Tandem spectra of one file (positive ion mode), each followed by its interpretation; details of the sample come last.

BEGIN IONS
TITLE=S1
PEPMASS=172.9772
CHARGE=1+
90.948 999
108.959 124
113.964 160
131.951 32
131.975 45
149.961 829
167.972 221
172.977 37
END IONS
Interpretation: Likely inorganic or metal-containing ion. RT = 0.3 min

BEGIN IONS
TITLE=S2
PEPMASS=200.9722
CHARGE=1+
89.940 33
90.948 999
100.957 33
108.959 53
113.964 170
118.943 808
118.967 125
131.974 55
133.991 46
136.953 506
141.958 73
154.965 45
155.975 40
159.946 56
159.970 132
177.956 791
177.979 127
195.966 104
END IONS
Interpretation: Likely inorganic or metal-containing ion. RT = 0.5 min

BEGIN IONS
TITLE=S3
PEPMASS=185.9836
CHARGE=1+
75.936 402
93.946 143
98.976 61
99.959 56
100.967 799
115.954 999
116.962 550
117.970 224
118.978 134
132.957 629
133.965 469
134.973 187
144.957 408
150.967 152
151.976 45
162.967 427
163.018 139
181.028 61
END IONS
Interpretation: Likely inorganic or metal-containing ion. RT = 0.5 min

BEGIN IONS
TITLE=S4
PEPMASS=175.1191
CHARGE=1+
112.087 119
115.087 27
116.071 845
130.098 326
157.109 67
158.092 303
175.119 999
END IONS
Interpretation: Likely Arginine, NC(N)=NCCCC(N)C(=O)O (C6H14N4O2, [M+H]+). Likely class: Carboxylic acids and derivatives. RT = 0.6 min.
Possible structures for C6H14N4O2 [M+H]+ (probability): Arginine, NC(N)=NCCCC(N)C(=O)O 88%; none of these 12%
Peaks: 112.087 = C5H10N3+ (CH5NO2 lost); 116.071 = C5H10NO2+ (piece *CCCC(N)C(=O)O); 130.098 = C5H12N3O+ (CH3NO lost); 157.109 = C6H13N4O+ (H2O lost); 158.092 = C6H12N3O2+ (NH3 lost); 175.119 = C6H15N4O2+ precursor

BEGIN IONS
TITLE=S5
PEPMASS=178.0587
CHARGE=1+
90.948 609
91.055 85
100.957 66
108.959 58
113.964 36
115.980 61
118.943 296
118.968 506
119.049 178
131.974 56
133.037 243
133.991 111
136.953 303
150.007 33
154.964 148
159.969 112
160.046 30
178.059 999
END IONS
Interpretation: Composition C6H9N3NaO2+; not identified further. This scan alone may not settle the call. Much of the strong signal is not assigned to this ion. RT = 0.6 min

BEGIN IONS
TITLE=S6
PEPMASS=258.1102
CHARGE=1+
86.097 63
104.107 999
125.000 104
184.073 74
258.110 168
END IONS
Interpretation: Candidate ion formulas, none certain: C8H21NO6P+ (score 0.58, explains 94%); C10H21KNO4+ (score 0.10, explains 81%); C13H15F3NO+ (score 0.08, explains 70%). Assuming C8H21NO6P+: fragment formulas: 184.073 C5H15NO4P+, 125.000 C2H6O4P+, 104.107 C5H14NO+, 86.097 C5H12N+. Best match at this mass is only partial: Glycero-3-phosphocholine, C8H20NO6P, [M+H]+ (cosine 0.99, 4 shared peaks). RT = 0.6 min

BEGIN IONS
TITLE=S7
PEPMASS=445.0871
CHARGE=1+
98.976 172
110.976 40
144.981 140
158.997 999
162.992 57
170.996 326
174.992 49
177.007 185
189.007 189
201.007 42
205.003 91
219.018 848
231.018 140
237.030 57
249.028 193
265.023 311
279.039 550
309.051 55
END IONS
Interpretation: Unassigned. RT = 0.6 min

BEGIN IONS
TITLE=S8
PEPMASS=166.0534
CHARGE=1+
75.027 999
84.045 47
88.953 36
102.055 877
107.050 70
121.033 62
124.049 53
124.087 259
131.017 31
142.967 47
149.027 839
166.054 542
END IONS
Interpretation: Likely Methionine sulfoxide, C[S+]([O-])CCC(N)C(=O)O (C5H11NO3S, [M+H]+). RT = 0.6 min.
Possible structures for C5H11NO3S [M+H]+ (probability): Methionine sulfoxide, C[S+]([O-])CCC(N)C(=O)O 87%; none of these 13%
Peaks: 75.027 = C3H7S+ (C2H5NO3 lost); 84.045 = C4H6NO+ (CH6O2S lost); 102.055 = C4H8NO2+ (piece *CCC(N)C(=O)O); 121.033 = C4H9O2S+ (CH3NO lost); 149.027 = C5H9O3S+ (NH3 lost); 166.054 = C5H12NO3S+ precursor

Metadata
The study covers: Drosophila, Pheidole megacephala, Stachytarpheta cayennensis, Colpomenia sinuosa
MS platform: Q Exactive
Material: insect
Latitude and longitude as deposited: 21.62 N, 158.02 W
Extract: methanol-water (4:1)
Method: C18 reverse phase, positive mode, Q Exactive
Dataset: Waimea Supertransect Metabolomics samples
Keywords: Hawaii, Waimea Supertransect, water (DOM), soil/sediment, insects, plant
Repository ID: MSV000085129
